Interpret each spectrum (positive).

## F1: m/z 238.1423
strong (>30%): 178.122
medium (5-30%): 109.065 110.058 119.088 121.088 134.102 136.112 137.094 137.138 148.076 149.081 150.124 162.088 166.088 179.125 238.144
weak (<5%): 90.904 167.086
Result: Likely formula C13H19NO3 ([M+H]+, ion C13H20NO3+). A better scan would help confirm this. Estimated probability 0.83. tR 377 s.
Peak formulas, by exact mass: 109.065 = C7H9O+; 110.058 = C6H8NO+; 136.112 = C9H14N+; 137.094 = C9H13O+; 148.076 = C9H10NO+; 166.088 = C9H12NO2+; 167.086 = C13H11+; 178.122 = C11H16NO+; 238.144 = C13H20NO3+ (precursor)

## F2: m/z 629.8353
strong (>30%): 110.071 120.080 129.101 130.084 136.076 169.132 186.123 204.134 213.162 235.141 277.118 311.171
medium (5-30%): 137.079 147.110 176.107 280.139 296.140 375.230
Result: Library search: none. Formula: undetermined. tR 384 s.

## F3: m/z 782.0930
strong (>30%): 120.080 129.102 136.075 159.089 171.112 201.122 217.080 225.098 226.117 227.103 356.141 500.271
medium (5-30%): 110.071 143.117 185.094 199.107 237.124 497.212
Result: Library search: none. Formula: undetermined. tR 393 s.

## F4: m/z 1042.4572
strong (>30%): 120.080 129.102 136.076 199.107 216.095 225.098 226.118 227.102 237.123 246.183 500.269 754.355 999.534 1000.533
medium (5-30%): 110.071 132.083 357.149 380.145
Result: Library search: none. Formula: undetermined. tR 400 s.

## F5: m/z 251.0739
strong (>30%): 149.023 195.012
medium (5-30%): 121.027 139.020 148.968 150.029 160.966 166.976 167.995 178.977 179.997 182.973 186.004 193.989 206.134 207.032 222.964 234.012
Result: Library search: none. Formula: undetermined. Mass differences fit C4H8 to 195.012. tR 405 s.

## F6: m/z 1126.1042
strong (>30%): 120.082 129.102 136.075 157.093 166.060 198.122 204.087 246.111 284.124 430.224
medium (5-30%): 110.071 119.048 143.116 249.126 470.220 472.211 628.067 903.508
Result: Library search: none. Formula: undetermined. tR 408 s.

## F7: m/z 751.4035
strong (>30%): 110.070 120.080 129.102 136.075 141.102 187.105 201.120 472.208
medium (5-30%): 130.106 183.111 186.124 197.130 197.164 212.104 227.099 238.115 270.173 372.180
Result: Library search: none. Formula: undetermined. tR 409 s.

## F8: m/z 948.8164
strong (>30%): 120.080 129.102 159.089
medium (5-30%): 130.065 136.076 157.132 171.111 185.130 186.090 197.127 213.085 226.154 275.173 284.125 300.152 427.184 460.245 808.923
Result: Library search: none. Formula: undetermined. tR 424 s.

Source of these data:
Sample origin: Homo sapiens
MS platform: maXis
Preparation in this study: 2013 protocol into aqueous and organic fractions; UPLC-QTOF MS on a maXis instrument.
Method: aqueous extract, maXis
Material: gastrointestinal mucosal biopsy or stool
Data set: Human dataset
Repository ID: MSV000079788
